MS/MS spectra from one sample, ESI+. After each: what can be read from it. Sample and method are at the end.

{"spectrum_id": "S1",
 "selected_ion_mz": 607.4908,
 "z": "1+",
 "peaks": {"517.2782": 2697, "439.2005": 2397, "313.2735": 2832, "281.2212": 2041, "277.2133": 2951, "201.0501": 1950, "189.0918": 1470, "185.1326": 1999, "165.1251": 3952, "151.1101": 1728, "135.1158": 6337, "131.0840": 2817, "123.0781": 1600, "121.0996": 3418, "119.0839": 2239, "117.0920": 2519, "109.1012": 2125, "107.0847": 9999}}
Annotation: Tentative composition C37H67O6+. This ion alone may not settle the call. Retention 1086 s.

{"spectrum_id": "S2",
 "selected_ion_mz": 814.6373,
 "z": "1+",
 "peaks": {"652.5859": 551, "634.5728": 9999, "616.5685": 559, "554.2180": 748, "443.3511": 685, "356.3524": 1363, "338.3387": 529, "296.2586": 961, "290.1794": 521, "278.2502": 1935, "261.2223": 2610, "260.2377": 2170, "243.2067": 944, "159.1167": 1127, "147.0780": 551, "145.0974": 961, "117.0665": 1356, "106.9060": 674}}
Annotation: Likely formula C46H87NO10 ([M+H]+, ion C46H88NO10+). This scan alone may not settle the call. Estimated probability 0.70. Retention 1086 s.
Peak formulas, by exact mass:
- 159.1167 C12H15+
- 260.2377 C18H30N+
- 296.2586 C18H34NO2+
- 338.3387 C22H44NO+
- 356.3524 C22H46NO2+
- 443.3511 C29H47O3+
- 634.5728 C40H76NO4+
- 652.5859 C40H78NO5+

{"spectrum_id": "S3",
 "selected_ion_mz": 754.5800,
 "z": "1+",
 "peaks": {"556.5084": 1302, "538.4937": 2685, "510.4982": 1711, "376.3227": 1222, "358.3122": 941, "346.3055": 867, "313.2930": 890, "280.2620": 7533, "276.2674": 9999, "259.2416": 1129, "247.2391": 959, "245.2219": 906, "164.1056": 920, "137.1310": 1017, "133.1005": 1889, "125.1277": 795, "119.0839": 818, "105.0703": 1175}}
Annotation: By mass alone: 105.0703 C8H9+. No confident formula. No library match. Retention 1094 s.

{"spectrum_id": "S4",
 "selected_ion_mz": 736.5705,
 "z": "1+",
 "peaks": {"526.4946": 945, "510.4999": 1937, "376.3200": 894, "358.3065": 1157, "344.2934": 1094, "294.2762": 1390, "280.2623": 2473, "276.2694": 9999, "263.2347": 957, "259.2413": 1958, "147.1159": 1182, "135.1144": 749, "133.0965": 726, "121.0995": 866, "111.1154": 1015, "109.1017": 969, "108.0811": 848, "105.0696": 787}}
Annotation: Likely formula C43H77NO8 ([M+H]+, ion C43H78NO8+). Retention 1095 s.

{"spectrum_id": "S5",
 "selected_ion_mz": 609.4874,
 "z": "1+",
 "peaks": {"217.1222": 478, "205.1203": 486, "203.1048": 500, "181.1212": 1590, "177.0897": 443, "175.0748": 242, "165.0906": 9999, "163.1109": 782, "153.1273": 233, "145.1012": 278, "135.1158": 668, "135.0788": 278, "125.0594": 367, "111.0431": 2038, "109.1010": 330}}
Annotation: The ion is C40H65O4+. This scan alone may not settle the call. Estimated probability 0.90. Retention 1095 s.
Peak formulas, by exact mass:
- 111.0431 C6H7O2+
- 135.1158 C10H15+
- 163.1109 C11H15O+
- 165.0906 C10H13O2+
- 177.0897 C11H13O2+
- 181.1212 C11H17O2+
- 203.1048 C13H15O2+
- 217.1222 C14H17O2+

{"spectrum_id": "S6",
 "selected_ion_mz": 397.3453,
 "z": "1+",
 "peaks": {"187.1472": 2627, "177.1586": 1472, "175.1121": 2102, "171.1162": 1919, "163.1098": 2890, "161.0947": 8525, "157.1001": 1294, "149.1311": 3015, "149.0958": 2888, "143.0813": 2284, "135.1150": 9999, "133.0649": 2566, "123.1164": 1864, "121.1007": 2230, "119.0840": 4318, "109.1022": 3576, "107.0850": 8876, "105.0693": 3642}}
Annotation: By mass alone: 171.1162 C13H15+, 157.1001 C12H13+, 149.1311 C11H17+, 149.0958 C10H13O+, 123.1164 C9H15+, 107.0850 C8H11+, 105.0693 C8H9+. No confident formula. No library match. Retention 1099 s.

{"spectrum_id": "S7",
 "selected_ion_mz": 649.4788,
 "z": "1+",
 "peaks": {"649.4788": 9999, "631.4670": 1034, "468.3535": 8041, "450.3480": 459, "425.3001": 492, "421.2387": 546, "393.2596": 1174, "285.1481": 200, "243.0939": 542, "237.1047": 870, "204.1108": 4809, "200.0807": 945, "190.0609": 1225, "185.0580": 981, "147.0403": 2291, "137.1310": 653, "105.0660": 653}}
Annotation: Tentative composition C40H66NaO5+. Estimated probability 0.66. Retention 1101 s.
Peak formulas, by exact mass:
- 137.1310 C10H17+
- 147.0403 C7H8NaO2+
- 185.0580 C12H9O2+
- 190.0609 C11H10O3+•
- 200.0807 C11H13NaO2+•
- 393.2596 C21H38NaO5+
- 425.3001 C26H42NaO3+
- 468.3535 C29H49NaO3+•
- 631.4670 C40H64NaO4+ loss of H2O
- 649.4788 C40H66NaO5+ precursor

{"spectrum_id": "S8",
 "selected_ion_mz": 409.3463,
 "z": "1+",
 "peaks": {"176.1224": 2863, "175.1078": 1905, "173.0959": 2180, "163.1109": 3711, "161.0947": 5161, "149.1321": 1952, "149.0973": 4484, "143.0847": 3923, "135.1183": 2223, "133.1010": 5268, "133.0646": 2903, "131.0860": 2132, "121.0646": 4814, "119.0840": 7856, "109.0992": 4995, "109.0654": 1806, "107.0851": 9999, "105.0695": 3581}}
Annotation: Tentative composition C29H45O+. Estimated probability 0.82. Retention 1105 s.
Peak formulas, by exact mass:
- 105.0695 C8H9+
- 107.0851 C8H11+
- 109.0654 C7H9O+
- 121.0646 C8H9O+
- 131.0860 C10H11+
- 133.0646 C9H9O+
- 143.0847 C11H11+
- 149.1321 C11H17+
- 161.0947 C11H13O+
- 163.1109 C11H15O+
- 173.0959 C12H13O+

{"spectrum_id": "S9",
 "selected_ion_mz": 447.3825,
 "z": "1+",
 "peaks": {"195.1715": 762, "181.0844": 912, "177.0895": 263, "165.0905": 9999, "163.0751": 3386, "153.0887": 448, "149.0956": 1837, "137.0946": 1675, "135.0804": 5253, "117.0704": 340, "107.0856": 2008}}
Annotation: Likely formula C29H50O3 ([M+H]+, ion C29H51O3+). Estimated probability 0.84. Retention 1106 s.
Peak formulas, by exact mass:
- 107.0856 C8H11+
- 135.0804 C9H11O+
- 149.0956 C10H13O+
- 163.0751 C10H11O2+
- 165.0905 C10H13O2+
- 181.0844 C10H13O3+
Chance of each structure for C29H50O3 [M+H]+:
- Tocopherylquinone, CC1=C(C)C(=O)C(CCC(C)(O)CCCC(C)CCCC(C)CCCC(C)C)=C(C)C1=O: 50%
- CC1=C(C)C(=O)C2(CCC(C)CCCC(C)CCCC(C)CCCC(C)C)OC2(C)C1=O: 6%
- CC1=C(C)C2=C(CCC(C)(CCCC(C)CCCC(C)CCCC(C)C)O2)C(C)(O)C1=O: 6%
- Cc1c(O)c(C)c2c(c1CO)OC(C)(CCCC(C)CCCC(C)CCCC(C)C)CC2: 5%
- CC1=C(C)C(C)(O)C(=O)C2=C1OC(C)(CCCC(C)CCCC(C)CCCC(C)C)CC2: 4%
- other: 29%

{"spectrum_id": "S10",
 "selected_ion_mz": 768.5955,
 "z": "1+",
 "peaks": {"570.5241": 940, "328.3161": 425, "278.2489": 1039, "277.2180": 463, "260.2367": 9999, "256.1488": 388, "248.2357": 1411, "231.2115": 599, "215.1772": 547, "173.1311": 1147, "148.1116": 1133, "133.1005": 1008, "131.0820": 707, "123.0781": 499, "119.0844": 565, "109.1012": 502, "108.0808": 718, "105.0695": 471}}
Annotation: Tentatively the lipid HexCer 38:3;O3 (C44H81NO9, [M+H]+). Estimated probability 0.78. Retention 1111 s.
Peak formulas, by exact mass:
- 105.0695 C8H9+
- 108.0808 C7H10N+
- 109.1012 C8H13+
- 119.0844 C9H11+
- 148.1116 C10H14N+
- 173.1311 C13H17+
- 248.2357 C17H30N+
- 260.2367 C18H30N+
- 570.5241 C38H68NO2+

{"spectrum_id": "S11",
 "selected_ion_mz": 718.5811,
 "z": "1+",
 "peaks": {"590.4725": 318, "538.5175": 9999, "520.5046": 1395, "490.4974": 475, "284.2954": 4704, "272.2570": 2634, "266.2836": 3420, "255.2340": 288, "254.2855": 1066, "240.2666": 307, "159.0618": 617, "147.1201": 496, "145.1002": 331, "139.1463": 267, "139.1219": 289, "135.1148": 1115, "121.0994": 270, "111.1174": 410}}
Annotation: Tentatively the lipid HexCer 34:0;O3 (C40H79NO9, [M+H]+). Estimated probability 0.51. Retention 1114 s.
Peak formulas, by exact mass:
- 111.1174 C8H15+
- 266.2836 C18H36N+
- 272.2570 C16H34NO2+
- 284.2954 C18H38NO+
- 490.4974 C33H64NO+
- 520.5046 C34H66NO2+
- 538.5175 C34H68NO3+

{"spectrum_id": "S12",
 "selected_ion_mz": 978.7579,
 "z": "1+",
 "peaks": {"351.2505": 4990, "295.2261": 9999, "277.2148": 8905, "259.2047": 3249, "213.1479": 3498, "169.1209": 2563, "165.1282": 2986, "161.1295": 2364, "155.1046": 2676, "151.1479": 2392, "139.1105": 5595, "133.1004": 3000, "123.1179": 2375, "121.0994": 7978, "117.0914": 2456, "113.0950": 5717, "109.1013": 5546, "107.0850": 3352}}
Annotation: Tentative composition C57H104NO11+. Retention 1115 s.
Peak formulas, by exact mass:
- 107.0850 C8H11+
- 109.1013 C8H13+
- 113.0950 C7H13O+
- 117.0914 C6H13O2+
- 139.1105 C9H15O+
- 151.1479 C11H19+
- 169.1209 C10H17O2+
- 213.1479 C12H21O3+
- 259.2047 C18H27O+
- 277.2148 C18H29O2+
- 295.2261 C18H31O3+
- 351.2505 C21H35O4+

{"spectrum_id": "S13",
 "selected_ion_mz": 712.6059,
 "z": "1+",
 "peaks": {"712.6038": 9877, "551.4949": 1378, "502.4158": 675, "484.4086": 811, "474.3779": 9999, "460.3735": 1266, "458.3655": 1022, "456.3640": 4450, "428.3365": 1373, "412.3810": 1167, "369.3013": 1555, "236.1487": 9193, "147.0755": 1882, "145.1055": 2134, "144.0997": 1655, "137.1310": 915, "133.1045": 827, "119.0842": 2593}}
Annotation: Tentative composition C42H82NO7+. Estimated probability 0.62. Retention 1125 s.
Peak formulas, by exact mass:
- 119.0842 C9H11+
- 137.1310 C10H17+
- 236.1487 C10H22NO5+
- 369.3013 C25H39NO+•
- 428.3365 C24H46NO5+
- 474.3779 C26H52NO6+
- 712.6038 C42H82NO7+ precursor

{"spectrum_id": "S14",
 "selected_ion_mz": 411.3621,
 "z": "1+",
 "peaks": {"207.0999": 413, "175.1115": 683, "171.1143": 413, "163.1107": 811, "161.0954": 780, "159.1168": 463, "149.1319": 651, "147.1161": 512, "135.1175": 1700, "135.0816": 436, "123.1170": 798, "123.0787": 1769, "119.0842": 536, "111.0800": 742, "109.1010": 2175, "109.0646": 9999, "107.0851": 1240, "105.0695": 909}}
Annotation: Likely formula C29H46O ([M+H]+, ion C29H47O+). Estimated probability 0.73. Retention 1128 s.
Peak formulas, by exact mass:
- 105.0695 C8H9+
- 107.0851 C8H11+
- 109.0646 C7H9O+
- 109.1010 C8H13+
- 111.0800 C7H11O+
- 119.0842 C9H11+
- 123.1170 C9H15+
- 147.1161 C11H15+
- 149.1319 C11H17+
- 159.1168 C12H15+
- 161.0954 C11H13O+
- 163.1107 C11H15O+
- 175.1115 C12H15O+
Chance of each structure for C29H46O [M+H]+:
- Stigmasta-4,22-dien-3-one, CCC(C=CC(C)C1CCC2C3CCC4=CC(=O)CCC4(C)C3CCC12C)C(C)C: 19%
- CC=C(CCC(C)C1CCC2C3CCC4=CC(=O)CCC4(C)C3CCC12C)C(C)C: 6%
- CCC(=CCC(C)C)C(C)C1CCC2C3CCC4=CC(=O)CCC4(C)C3CCC12C: 5%
- C=C(CCC(C)C1CCC2C3CCC4=CC(=O)CCC4(C)C3CCC12C)C(C)CC: 4%
- CC=C(CCC(C)C1CCC2C3CCC4=C(C)C(=O)CC4(C)C3CCC12C)C(C)C: 3%
- other: 63%

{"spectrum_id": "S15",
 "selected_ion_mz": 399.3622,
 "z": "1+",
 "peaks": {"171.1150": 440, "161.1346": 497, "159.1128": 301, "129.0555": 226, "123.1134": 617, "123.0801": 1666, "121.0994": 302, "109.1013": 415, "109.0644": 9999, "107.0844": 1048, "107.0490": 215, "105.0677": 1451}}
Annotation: Likely formula C28H46O ([M+H]+, ion C28H47O+). Class: Steroids and steroid derivatives. Estimated probability 0.88. Retention 1131 s.
Peak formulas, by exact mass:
- 107.0844 C8H11+
- 109.0644 C7H9O+
- 109.1013 C8H13+
- 123.0801 C8H11O+
Chance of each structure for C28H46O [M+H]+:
- CCC(C)CCCC(C)C1CCC2C3CCC4=CC(=O)CCC4(C)C3CCC12C: 35%
- campest-4-en-3-one, CC(C)C(C)CCC(C)C1CCC2C3CCC4=CC(=O)CCC4(C)C3CCC12C: 27%
- Brassicasterol, CC(C)C(C)C=CC(C)C1CCC2C3CC=C4CC(O)CCC4(C)C3CCC12C: 3%
- other: 35%

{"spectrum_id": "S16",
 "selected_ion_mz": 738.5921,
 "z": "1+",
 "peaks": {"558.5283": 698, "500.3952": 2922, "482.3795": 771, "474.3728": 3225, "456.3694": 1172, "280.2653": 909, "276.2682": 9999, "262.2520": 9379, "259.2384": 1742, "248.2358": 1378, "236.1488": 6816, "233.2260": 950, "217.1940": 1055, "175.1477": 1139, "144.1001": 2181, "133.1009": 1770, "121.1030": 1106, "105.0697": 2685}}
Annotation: By mass alone: 105.0697 C8H9+. No confident formula. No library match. Retention 1131 s.

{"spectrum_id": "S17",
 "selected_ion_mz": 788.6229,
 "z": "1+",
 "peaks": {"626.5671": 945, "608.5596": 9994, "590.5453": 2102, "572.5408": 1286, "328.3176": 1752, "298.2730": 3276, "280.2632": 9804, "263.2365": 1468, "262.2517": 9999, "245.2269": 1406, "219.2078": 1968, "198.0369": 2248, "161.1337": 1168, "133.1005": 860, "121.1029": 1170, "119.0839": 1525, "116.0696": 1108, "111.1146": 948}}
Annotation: Probably HexCer 38:1;O4, C44H85NO10, as [M+H]+. Estimated probability 0.73. Retention 1137 s.
Peak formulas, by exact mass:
- 116.0696 C5H10NO2+
- 245.2269 C18H29+
- 262.2517 C18H32N+
- 263.2365 C18H31O+
- 280.2632 C18H34NO+
- 298.2730 C18H36NO2+
- 590.5453 C38H72NO3+
- 608.5596 C38H74NO4+
- 626.5671 C38H76NO5+

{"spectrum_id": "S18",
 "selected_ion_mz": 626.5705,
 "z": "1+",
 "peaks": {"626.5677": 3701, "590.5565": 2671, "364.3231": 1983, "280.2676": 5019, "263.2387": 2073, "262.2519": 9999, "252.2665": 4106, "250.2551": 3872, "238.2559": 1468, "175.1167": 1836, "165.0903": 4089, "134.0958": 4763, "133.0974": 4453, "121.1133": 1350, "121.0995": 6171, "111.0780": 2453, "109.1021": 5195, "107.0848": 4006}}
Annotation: Tentative composition C38H76NO5+. Retention 1139 s.

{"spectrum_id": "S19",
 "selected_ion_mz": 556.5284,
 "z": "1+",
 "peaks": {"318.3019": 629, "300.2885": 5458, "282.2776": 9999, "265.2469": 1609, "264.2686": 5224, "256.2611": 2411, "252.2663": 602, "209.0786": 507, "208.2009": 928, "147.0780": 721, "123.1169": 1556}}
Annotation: Tentatively the lipid Cer 34:0;O3 (C34H69NO4, [M+H]+). Estimated probability 0.67. Retention 1141 s.
Peak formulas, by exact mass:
- 123.1169 C9H15+
- 252.2663 C17H34N+
- 256.2611 C16H34NO+
- 264.2686 C18H34N+
- 282.2776 C18H36NO+
- 300.2885 C18H38NO2+

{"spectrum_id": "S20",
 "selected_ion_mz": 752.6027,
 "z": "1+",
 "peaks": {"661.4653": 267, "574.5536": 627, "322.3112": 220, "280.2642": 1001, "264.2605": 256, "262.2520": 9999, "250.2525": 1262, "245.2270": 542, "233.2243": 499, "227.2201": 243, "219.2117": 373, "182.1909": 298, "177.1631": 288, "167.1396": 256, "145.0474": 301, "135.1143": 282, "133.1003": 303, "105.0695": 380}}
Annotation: Likely formula C44H81NO8 ([M+H]+, ion C44H82NO8+). Estimated probability 0.79. Retention 1181 s.
Peak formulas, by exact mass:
- 233.2243 C17H29+
- 245.2270 C18H29+
- 250.2525 C17H32N+
- 262.2520 C18H32N+
- 280.2642 C18H34NO+
- 574.5536 C38H72NO2+

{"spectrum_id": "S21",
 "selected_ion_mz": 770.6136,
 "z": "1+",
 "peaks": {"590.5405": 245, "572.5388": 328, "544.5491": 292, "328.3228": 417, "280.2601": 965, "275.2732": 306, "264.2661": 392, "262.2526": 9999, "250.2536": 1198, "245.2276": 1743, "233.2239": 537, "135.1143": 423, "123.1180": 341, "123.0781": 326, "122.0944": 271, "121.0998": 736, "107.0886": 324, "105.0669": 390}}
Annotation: Probably HexCer 38:2;O3, C44H83NO9, as [M+H]+. Estimated probability 0.75. Retention 1193 s.
Peak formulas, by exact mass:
- 262.2526 C18H32N+

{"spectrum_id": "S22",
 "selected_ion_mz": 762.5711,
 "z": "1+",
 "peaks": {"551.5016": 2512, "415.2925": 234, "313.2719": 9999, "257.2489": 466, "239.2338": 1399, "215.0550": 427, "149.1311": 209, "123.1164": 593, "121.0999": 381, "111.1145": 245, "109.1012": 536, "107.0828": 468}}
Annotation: Tentatively CCCCCCCCCCCCCCCC(=O)OCC(COC1OC(C(=O)O)C(O)C(O)C1O)OC(=O)CCCCCCCCCCCCCCC or a related isomer (C41H76O11, [M+NH4]+). Estimated probability 0.58. Retention 1217 s.
Peak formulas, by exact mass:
- 109.1012 C8H13+
- 123.1164 C9H15+
- 215.0550 C9H11O6+
- 313.2719 C19H37O3+
- 551.5016 C35H67O4+
Chance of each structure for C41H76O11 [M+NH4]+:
- CCCCCCCCCCCCCCCC(=O)OCC(COC1OC(C(=O)O)C(O)C(O)C1O)OC(=O)CCCCCCCCCCCCCCC: 58%
- other: 42%

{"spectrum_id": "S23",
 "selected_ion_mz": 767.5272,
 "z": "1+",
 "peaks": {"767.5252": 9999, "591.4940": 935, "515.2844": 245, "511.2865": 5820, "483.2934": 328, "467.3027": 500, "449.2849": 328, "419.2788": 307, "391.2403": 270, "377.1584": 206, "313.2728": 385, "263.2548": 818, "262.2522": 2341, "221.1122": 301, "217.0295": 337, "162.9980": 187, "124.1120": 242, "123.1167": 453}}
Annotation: Likely formula C41H76O11 ([M+Na]+, ion C41H76NaO11+). This scan alone may not settle the call. Estimated probability 0.88. Retention 1217 s.
Peak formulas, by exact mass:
- 123.1167 C9H15+
- 313.2728 C19H37O3+
- 419.2788 C25H39O5+
- 449.2849 C24H42NaO6+
- 511.2865 C25H44NaO9+
- 515.2844 C26H43O10+
- 591.4940 C35H68NaO5+
- 767.5252 C41H76NaO11+ precursor
Chance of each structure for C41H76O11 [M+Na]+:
- CCCCCCCCCCCCCCCC(=O)OCC(COC1OC(C(=O)O)C(O)C(O)C1O)OC(=O)CCCCCCCCCCCCCCC: 30%
- other: 70%

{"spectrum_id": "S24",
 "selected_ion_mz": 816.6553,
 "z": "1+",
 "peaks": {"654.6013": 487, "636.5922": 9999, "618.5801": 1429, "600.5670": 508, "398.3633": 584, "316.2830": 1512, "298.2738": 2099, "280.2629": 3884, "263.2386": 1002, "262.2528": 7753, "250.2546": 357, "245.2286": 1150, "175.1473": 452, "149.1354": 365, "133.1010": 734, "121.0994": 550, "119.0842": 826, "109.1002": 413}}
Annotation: Tentatively the lipid HexCer 40:1;O4 (C46H89NO10, [M+H]+). Estimated probability 0.66. Retention 1228 s.
Peak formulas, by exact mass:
- 109.1002 C8H13+
- 119.0842 C9H11+
- 175.1473 C13H19+
- 262.2528 C18H32N+
- 280.2629 C18H34NO+
- 298.2738 C18H36NO2+
- 316.2830 C18H38NO3+
- 398.3633 C24H48NO3+
- 618.5801 C40H76NO3+
- 636.5922 C40H78NO4+
- 654.6013 C40H80NO5+

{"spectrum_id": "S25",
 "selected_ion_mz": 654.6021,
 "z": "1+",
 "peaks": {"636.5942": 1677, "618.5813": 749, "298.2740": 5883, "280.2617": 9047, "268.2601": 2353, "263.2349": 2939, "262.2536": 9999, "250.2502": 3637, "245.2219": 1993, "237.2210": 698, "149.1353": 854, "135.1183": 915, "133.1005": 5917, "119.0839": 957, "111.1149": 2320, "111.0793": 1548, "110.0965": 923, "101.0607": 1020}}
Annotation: By mass alone: 110.0965 C7H12N+. No confident formula. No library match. Retention 1230 s.

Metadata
Species: Oldenlandia diffusa
Mass spectrometer: 6545 Q-TOF LC/MS
Preparation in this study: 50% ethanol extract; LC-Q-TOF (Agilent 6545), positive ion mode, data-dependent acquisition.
Material: herbal medicine (traditional Chinese medicine) extract
Extract: 50% ethanol
Dataset: TCM BHSSC 50% EtOH extract Positive ion data
Repository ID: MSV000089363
